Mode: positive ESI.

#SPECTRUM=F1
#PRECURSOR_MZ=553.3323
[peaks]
(244.1292 10000) / (553.3351 3369) "C26H45N6O7+ precursor" / (211.1441 2585)
(245.1333 1473) / (147.0755 1118) "C5H11N2O3+" / (183.1482 953) "C10H19N2O+"
(343.1995 851) "C20H27N2O3+" / (310.2113 504) / (129.1007 410) "C6H13N2O+"
(110.0696 400) "C5H8N3+"
//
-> Tentatively CC(C)CC(N)C(=O)N1CCCC1C(=O)NC(C(=O)N1CCCC1C(=O)NC(CCC(N)=O)C(=O)O)C(C)C or a related isomer (C26H44N6O7, [M+H]+). (p = 0.52). tR 248 s.
Candidates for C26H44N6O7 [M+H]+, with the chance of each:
  0.52 CC(C)CC(N)C(=O)N1CCCC1C(=O)NC(C(=O)N1CCCC1C(=O)NC(CCC(N)=O)C(=O)O)C(C)C
  0.07 CCC(C)C(N)C(=O)N1CCCC1C(=O)NC(C(=O)N1CCCC1C(=O)NC(CCC(N)=O)C(=O)O)C(C)C (in silico)
  0.41 none of these

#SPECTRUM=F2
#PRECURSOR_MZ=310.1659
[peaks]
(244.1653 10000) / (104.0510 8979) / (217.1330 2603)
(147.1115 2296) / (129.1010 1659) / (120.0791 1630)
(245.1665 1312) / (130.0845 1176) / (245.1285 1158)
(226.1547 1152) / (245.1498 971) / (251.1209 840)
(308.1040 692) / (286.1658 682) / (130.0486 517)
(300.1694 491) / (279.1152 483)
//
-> By mass alone: 120.0791 C8H10N+. Commonly read as 120.0791 (phenylalanine immonium), though other structures fit. Candidate ion formulas, none certain: C13H28NO5S+ 0.11. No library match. tR 239 s.

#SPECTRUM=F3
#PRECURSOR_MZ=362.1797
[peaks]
(155.0693 10000) "C8H11O3+" / (281.0992 2964) "C14H17O6+ (loss of C2H11NO2)" / (173.0808 1724) "C11H11NO+•"
(195.0623 1561) "C10H11O4+ (loss of C6H17NO4)" / (241.1073 965) / (259.1168 883) "C12H19O6+ (loss of C4H9NO2)"
(156.0726 800) / (345.1546 453)
//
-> [M+NH4]+ of C16H24O8; best candidate, uncertain: CC1CC(=O)OC(C)CC(=O)OC(C)CC(=O)OC(C)CC(=O)O1. Another ion of the same compound would help confirm this. (p = 0.61). tR 436 s.

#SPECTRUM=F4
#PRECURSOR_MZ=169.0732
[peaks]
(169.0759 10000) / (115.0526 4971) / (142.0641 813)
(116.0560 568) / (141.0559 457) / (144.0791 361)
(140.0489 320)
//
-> By mass alone: 142.0641 C10H8N+, 115.0526 C9H7+. No formula scored well. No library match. tR 222 s.

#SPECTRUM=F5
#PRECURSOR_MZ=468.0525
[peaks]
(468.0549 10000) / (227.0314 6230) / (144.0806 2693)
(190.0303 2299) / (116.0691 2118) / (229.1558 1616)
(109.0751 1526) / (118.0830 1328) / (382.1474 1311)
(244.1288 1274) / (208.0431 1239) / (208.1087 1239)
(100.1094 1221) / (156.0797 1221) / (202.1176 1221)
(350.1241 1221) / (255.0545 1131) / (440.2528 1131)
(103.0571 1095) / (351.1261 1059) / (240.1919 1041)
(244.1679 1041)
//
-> By mass alone: 156.0797 C11H10N+, 116.0691 C5H10NO2+, 109.0751 C6H9N2+. No formula scored well. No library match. tR 431 s.

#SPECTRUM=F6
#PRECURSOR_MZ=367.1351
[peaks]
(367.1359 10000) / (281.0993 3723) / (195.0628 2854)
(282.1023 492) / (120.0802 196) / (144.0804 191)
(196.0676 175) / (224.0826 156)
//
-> By mass alone: 144.0804 C10H10N+, 120.0802 C8H10N+. No formula scored well. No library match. tR 433 s.

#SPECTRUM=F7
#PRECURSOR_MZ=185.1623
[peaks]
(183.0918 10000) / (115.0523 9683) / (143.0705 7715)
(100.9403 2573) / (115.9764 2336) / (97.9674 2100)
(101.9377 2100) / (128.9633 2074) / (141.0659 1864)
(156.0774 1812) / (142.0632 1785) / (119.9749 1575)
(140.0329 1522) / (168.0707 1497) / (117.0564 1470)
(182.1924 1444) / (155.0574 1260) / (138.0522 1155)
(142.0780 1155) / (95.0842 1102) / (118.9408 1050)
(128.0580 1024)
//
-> Ion formula probably C10H21N2O+. This scan alone may not settle the call. Some main peaks are unassigned, so the spectrum may be mixed. tR 267 s.

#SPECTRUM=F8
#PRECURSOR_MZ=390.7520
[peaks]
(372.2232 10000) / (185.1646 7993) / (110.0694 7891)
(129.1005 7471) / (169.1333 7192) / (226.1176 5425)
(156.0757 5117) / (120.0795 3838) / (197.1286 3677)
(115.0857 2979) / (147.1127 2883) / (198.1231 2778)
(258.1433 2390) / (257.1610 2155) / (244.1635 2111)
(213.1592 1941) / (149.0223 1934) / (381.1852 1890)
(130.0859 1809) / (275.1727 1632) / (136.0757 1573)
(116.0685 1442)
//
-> By mass alone: 130.0859 C6H12NO2+, 120.0795 C8H10N+, 115.0857 C5H11N2O+. Commonly read as 120.0795 (phenylalanine immonium), though other structures fit. No formula scored well. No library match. tR 236 s.

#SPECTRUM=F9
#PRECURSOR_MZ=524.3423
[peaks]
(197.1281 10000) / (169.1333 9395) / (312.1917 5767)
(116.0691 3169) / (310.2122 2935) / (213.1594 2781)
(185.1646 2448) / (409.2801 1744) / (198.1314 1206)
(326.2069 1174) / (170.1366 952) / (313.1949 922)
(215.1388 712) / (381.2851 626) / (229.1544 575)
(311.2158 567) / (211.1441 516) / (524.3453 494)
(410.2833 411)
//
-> Likely formula C26H45N5O6 ([M+H]+, ion C26H46N5O6+). tR 294 s.

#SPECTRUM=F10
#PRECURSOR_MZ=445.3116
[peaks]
(427.3019 10000) / (409.2909 5015) "C20H37N6O3+ (loss of 2 H2O)" / (99.0901 3794) "C5H11N2+"
(445.3129 2402) "C20H41N6O5+ precursor" / (428.3053 2062) / (128.1055 1885) "C7H14NO+"
(367.2693 1771) "C19H35N4O3+ (loss of CH6N2O2)" / (142.0965 1213) "C6H12N3O+" / (100.0740 1111) "C5H10NO+"
(212.1755 894) / (141.1121 801) "C6H13N4+" / (410.2950 786)
(195.1492 782) / (237.1710 734) / (227.1027 504) "C11H11N6+"
(217.1326 456) "C13H17N2O+" / (129.1022 451) / (269.1849 417) "C14H25N2O3+ (loss of C6H16N4O2)"
(156.1021 416) / (245.1274 410)
//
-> Ion formula C20H41N6O5+; adduct and structure open. Another ion of the same compound would help confirm this. (p = 0.92). tR 273 s.

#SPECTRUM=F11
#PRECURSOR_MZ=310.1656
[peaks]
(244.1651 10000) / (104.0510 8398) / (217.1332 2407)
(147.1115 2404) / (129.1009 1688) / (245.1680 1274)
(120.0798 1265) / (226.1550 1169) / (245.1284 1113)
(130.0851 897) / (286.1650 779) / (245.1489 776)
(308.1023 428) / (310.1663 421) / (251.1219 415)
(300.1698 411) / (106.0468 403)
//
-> By mass alone: 120.0798 C8H10N+. Candidate ion formulas, none certain: C13H28NO5S+ 0.11. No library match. tR 242 s.

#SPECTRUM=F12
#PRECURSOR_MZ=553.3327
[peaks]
(244.1290 10000) / (553.3339 3213) "C26H45N6O7+ precursor" / (211.1440 2285)
(147.0753 1564) "C5H11N2O3+" / (183.1493 1223) / (245.1317 931)
(310.2123 493) / (227.1020 487) "C11H11N6+"
//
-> Tentatively CC(C)CC(N)C(=O)N1CCCC1C(=O)NC(C(=O)N1CCCC1C(=O)NC(CCC(N)=O)C(=O)O)C(C)C or a related isomer (C26H44N6O7, [M+H]+). (p = 0.54). tR 243 s.
Candidates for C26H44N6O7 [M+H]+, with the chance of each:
  0.54 CC(C)CC(N)C(=O)N1CCCC1C(=O)NC(C(=O)N1CCCC1C(=O)NC(CCC(N)=O)C(=O)O)C(C)C
  0.07 CCC(C)C(N)C(=O)N1CCCC1C(=O)NC(C(=O)N1CCCC1C(=O)NC(CCC(N)=O)C(=O)O)C(C)C (in silico)
  0.39 none of these

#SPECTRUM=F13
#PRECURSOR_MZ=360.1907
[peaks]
(240.1448 10000) "C12H20N2O3+•" / (153.1015 7441) "C8H13N2O+" / (229.1551 6807)
(116.0687 4910) "C5H10NO2+" / (155.1053 4448) "C9H15O2+" / (120.0793 3845) "C8H10N+"
(141.1015 3760) "C7H13N2O+" / (152.0797 3669) "C7H10N3O+" / (197.1036 3523) "C10H15NO3+•"
(181.0966 3354) "C9H13N2O2+ (loss of C10H13NO2)" / (96.0796 3330) "C6H10N+" / (223.1179 3262) "C12H17NO3+•"
(263.1388 2690) "C17H17N3+•" / (183.1234 2333) / (212.1487 2333)
(110.0698 2151) "C5H8N3+" / (183.1483 1920) "C10H19N2O+ (loss of C9H7NO3)" / (180.0765 1708) "C10H12O3+•"
(140.0808 1488) "C6H10N3O+" / (180.1127 1458) "C11H16O2+•" / (125.1062 1451) "C7H13N2+"
(320.1715 1440) "C17H24N2O4+•"
//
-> Ion formula probably C19H26N3O4+. This scan alone may not settle the call. (p = 0.66). tR 315 s.
Candidates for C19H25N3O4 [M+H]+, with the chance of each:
  0.25 Pro-Pro-Phe, O=C(O)C(Cc1ccccc1)NC(=O)C1CCCN1C(=O)C1CCCN1
  0.06 Pro-Phe-Pro, O=C(NC(Cc1ccccc1)C(=O)N1CCCC1C(=O)O)C1CCCN1
  0.04 Phe-Pro-Pro, NC(Cc1ccccc1)C(=O)N1CCCC1C(=O)N1CCCC1C(=O)O
  0.65 none of these

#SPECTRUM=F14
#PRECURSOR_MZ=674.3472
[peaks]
(244.1286 10000) "C11H14N7+" / (504.2449 3020) "C29H34N3O5+ (loss of C3H14N4O4)" / (674.3494 1145) "C32H48N7O9+ precursor"
(245.1321 978) / (233.1286 969) / (147.0753 911) "C5H11N2O3+"
(261.1239 884) "C19H17O+" / (505.2478 834) / (268.1661 481) "C18H22NO+"
(407.1922 456) "C24H27N2O4+"
//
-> Tentatively CC(N)C(=O)NC(C(=O)N1CCCC1C(=O)NC(Cc1ccc(O)cc1)C(=O)N1CCCC1C(=O)NC(CCC(N)=O)C(=O)O)C(C)C or a related isomer (C32H47N7O9, [M+H]+). (p = 0.51). tR 227 s.
Candidates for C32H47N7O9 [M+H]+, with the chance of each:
  0.51 CC(N)C(=O)NC(C(=O)N1CCCC1C(=O)NC(Cc1ccc(O)cc1)C(=O)N1CCCC1C(=O)NC(CCC(N)=O)C(=O)O)C(C)C
  0.49 none of these

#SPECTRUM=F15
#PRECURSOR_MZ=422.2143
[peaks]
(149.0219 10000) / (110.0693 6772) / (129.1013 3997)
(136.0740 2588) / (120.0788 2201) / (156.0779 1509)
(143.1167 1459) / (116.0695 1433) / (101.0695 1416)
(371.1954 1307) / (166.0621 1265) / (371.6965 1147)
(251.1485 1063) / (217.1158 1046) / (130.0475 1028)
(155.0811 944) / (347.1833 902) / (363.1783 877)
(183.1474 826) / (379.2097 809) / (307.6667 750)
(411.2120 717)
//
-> Ion formula probably C22H32NO7+. tR 224 s.

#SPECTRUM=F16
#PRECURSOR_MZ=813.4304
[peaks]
(314.1702 10000) / (244.1281 8101) / (217.1183 4834) "C10H13N6+"
(402.1994 3992) / (528.3031 2859) / (169.1329 2482) "C9H17N2O+"
(440.2496 2266) / (813.4346 2125) "C36H61N8O13+ precursor" / (312.1949 1974)
(183.1492 1866) / (597.3229 1597) / (136.0750 1564) "C8H10NO+"
(211.1440 1564) / (409.2836 1521) / (244.1641 1510) "C11H22N3O3+"
(187.1081 1478) "C11H13N3+•" / (635.3379 1478) / (110.0700 1414) "C5H8N3+"
(230.1147 1392) "C14H16NO2+" / (652.4003 1381) / (517.3049 1327)
(428.2169 1294)
//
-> Likely formula C36H60N8O13 ([M+H]+, ion C36H61N8O13+). This scan alone may not settle the call. (p = 0.80). tR 263 s.

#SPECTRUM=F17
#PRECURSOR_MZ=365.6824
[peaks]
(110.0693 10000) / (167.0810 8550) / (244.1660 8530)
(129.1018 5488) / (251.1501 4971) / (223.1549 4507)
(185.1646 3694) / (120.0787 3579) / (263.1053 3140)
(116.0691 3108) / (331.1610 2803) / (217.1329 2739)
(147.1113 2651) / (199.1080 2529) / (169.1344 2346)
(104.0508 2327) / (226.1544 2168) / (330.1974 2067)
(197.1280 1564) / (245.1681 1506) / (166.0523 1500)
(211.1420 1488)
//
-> By mass alone: 147.1113 C6H15N2O2+, 129.1018 C6H13N2O+, 116.0691 C5H10NO2+. No formula scored well. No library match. tR 260 s.

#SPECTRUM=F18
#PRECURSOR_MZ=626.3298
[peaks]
(273.1342 10000) "C16H19NO3+•" / (211.1444 9351) / (301.1304 6733) "C20H17N2O+"
(326.2083 6387) "C21H28NO2+" / (183.1494 6265) / (116.0694 6084) "C5H10NO2+"
(398.1851 3411) / (229.1543 3267) "C14H19N3+•" / (274.1344 1622) "C6H20N5O7+"
(302.1306 1361) / (133.0862 1345) / (327.2123 1273)
(511.2648 1266) / (120.0780 1187) / (188.0479 1116)
(212.1437 1068) / (230.1579 1036) / (206.0581 949) "C14H8NO+"
(344.1797 934) / (245.1165 926) "C15H17O3+" / (199.1087 910)
(238.1377 894)
//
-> Likely formula C31H43N7O7 ([M+H]+, ion C31H44N7O7+). (p = 0.81). tR 417 s.

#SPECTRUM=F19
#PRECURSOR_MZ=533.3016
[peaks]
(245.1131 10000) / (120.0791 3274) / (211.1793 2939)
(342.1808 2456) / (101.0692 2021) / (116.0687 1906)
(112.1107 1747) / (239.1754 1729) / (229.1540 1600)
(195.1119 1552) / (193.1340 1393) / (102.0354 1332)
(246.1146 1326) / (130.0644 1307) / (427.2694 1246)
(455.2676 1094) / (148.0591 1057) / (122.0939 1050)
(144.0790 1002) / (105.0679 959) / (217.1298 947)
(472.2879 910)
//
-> By mass alone: 144.0790 C10H10N+, 130.0644 C9H8N+, 120.0791 C8H10N+, 116.0687 C5H10NO2+, 112.1107 C7H14N+, 101.0692 C4H9N2O+. Commonly read as 120.0791 (phenylalanine immonium), though other structures fit. No formula scored well. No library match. tR 417 s.

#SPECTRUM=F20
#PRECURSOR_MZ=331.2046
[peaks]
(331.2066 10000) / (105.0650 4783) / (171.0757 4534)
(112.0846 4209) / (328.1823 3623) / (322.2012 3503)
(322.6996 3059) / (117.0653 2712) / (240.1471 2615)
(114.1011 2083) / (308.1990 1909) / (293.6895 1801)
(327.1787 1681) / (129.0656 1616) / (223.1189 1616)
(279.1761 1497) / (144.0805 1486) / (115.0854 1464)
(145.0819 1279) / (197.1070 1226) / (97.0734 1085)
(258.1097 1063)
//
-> By mass alone: 115.0854 C5H11N2O+, 114.1011 C5H12N3+. No formula scored well. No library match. tR 432 s.

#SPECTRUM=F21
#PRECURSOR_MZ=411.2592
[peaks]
(215.1383 10000) "C10H19N2O3+ (loss of C10H16N2O2)" / (153.1011 7422) "C8H13N2O+" / (298.1756 6328)
(197.1281 4329) / (169.1331 4131) "C9H17N2O+" / (181.0974 2651)
(183.1490 1740) / (112.1104 1694) "C7H14N+" / (110.0700 1626) "C5H8N3+"
(299.1800 1515) / (129.1011 1481) "C6H13N2O+" / (98.0946 1379) "C6H12N+"
(120.0789 1377) "C8H10N+" / (217.1177 1168) "C12H15N3O+•" / (216.1427 1022)
(136.0754 916) "C8H10NO+" / (411.2586 873) "C20H35N4O5+ precursor" / (113.0699 723) "C5H9N2O+"
(154.1055 714) / (141.1371 703) "C8H17N2+" / (104.0516 674)
(211.1436 667)
//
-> Likely formula C20H34N4O5 ([M+H]+, ion C20H35N4O5+). (p = 0.84). tR 256 s.

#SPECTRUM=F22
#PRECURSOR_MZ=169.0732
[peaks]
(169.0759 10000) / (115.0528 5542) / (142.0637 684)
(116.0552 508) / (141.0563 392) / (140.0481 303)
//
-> By mass alone: 142.0637 C10H8N+, 115.0528 C9H7+. No formula scored well. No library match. tR 230 s.

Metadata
Organism or sample type: Xenorhabdus
MS platform: impact
Study design: UPLC-HRMS screen of 30 entomopathogenic bacterial strains of the genera Xenorhabdus and Photorhabdus. Culture extracts of each strain were measured alongside blanks and medium controls to compare their metabolite profiles.
Preparation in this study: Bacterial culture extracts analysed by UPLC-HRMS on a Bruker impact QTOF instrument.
Study: Xenorhabdus Photorhabdus GoetheUni
